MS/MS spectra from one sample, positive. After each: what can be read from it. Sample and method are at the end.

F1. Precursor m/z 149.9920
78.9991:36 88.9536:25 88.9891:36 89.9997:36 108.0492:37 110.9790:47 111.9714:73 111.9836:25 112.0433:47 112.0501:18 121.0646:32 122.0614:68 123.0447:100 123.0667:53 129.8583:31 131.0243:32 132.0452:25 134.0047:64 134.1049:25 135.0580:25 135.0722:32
Unassigned. Retention 2.7 min.

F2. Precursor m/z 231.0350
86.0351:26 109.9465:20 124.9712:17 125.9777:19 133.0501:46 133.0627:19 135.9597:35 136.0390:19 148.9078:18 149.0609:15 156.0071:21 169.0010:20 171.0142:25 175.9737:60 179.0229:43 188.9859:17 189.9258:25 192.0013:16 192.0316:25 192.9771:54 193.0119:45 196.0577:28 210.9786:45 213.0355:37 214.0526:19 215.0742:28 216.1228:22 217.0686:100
Precursor loses C2H4O2 to 171.0142. Retention 2.8 min.

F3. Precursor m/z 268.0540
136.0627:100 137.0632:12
Ranked ion formulas (unconfirmed): C14H10N3OS+ 0.08. Retention 0.6 min.

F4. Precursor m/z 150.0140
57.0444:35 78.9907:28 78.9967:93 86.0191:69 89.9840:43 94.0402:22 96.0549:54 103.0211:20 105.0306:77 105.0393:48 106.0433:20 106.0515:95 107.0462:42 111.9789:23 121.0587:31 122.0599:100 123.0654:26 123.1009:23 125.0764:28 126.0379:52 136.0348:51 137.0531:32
Unassigned. Retention 2.2 min.

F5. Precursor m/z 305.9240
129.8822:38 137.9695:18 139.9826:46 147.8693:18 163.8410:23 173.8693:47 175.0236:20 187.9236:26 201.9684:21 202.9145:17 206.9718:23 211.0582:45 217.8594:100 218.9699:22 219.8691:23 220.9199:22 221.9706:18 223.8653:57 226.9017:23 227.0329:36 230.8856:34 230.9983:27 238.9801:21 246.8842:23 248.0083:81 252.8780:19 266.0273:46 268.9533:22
Reads as inorganic or metal-containing ion. Confidence 0.65. Retention 1.5 min.

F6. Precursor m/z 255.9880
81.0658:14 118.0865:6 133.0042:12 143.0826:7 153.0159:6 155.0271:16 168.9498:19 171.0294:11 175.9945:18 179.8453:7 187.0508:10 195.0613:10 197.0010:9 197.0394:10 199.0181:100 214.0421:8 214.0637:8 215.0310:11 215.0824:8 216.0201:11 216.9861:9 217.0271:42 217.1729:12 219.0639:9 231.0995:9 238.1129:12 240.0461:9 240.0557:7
Not annotated. Retention 2.6 min.

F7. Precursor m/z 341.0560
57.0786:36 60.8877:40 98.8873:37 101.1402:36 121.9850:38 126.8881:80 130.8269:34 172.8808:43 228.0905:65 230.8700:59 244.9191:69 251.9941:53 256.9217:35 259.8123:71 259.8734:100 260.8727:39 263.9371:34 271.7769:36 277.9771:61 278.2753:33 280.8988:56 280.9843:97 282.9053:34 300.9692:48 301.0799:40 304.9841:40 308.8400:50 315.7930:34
Reads as inorganic or metal-containing ion. Confidence 0.65. Retention 1.0 min.

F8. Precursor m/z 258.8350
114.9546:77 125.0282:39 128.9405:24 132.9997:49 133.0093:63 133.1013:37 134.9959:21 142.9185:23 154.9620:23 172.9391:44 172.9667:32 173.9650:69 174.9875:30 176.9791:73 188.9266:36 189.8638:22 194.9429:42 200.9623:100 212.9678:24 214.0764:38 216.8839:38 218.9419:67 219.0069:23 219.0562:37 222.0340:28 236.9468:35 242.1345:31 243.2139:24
Reads as inorganic or metal-containing ion. Confidence 0.65. Retention 0.4 min.

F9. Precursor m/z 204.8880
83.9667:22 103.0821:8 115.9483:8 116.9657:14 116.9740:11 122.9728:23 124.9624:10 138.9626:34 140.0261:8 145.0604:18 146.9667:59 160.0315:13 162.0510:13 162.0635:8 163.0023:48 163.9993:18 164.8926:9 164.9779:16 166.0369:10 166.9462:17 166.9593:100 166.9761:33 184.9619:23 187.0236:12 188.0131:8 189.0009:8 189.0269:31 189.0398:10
Unknown. Retention 1.6 min.

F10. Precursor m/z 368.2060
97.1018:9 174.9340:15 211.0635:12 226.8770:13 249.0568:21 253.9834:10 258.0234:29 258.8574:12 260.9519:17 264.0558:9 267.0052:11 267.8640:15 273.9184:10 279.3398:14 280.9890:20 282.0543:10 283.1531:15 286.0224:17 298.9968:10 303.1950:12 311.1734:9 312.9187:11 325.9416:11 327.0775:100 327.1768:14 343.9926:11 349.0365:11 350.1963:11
Precursor loses H2O to 350.1963. Low-mass fragments fit 97.1018 C7H13+. Retention 2.7 min.

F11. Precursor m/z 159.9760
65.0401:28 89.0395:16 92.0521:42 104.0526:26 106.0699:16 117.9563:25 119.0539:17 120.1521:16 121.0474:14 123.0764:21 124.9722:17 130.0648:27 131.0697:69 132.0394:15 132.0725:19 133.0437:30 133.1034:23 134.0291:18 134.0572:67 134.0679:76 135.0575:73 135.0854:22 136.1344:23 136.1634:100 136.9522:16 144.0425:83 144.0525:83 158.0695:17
No annotation. Retention 2.7 min.

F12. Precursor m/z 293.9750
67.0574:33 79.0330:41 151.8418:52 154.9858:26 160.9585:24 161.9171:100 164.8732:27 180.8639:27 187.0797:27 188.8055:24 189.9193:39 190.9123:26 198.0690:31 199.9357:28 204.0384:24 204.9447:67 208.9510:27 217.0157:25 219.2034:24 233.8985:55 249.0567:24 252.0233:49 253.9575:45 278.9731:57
Reads as inorganic or metal-containing ion. Confidence 0.65. Retention 1.3 min.

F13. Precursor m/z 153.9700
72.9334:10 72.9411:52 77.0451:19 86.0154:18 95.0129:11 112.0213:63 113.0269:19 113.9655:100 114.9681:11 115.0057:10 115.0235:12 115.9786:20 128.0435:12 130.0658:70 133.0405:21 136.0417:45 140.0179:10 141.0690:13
Unassigned. Retention 2.3 min.

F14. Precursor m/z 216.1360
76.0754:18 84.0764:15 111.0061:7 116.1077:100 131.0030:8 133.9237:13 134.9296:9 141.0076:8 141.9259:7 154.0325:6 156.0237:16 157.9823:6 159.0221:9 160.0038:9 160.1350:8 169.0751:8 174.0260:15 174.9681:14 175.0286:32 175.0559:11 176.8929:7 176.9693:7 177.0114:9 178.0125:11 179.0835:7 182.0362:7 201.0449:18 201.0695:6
Low-mass fragments fit 116.1077 C6H14NO+, 76.0754 C3H10NO+. Retention 0.9 min.

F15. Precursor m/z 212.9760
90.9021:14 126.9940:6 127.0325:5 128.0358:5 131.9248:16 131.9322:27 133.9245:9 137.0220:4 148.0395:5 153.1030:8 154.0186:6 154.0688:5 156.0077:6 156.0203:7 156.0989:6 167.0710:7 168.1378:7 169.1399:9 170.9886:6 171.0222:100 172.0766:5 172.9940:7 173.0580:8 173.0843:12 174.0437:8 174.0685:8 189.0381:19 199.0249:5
Not annotated. Retention 2.6 min.

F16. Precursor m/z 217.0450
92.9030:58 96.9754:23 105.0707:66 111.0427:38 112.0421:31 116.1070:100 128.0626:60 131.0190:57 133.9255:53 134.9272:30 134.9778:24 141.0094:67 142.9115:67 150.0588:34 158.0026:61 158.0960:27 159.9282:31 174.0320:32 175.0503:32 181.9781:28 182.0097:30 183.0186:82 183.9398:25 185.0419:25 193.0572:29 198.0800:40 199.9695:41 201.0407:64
No confident match or formula. Retention 1.2 min.

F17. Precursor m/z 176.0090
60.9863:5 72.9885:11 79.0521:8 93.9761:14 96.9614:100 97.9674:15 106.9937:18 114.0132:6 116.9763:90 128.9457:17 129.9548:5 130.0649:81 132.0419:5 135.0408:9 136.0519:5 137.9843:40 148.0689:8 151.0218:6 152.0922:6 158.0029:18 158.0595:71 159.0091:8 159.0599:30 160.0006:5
Not annotated. Retention 2.2 min.

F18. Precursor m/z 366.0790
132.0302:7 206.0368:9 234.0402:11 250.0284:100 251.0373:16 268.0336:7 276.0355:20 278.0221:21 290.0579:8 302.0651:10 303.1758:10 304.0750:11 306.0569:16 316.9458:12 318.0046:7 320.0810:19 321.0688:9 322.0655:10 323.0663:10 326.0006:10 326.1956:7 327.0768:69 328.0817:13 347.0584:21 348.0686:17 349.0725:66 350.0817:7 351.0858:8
Precursor loses H2O to 348.0686, C2H4O2 to 306.0569. Retention 2.6 min.

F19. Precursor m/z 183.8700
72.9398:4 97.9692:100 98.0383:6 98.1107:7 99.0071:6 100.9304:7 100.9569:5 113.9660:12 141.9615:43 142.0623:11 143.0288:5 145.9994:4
Reads as inorganic or metal-containing ion. Confidence 0.80. Retention 1.5 min.

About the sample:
Sample origin: Lecanicillium psalliotae
Mass spectrometer: Xevo TQ MS
Strain: H35
Medium: brown rice
Data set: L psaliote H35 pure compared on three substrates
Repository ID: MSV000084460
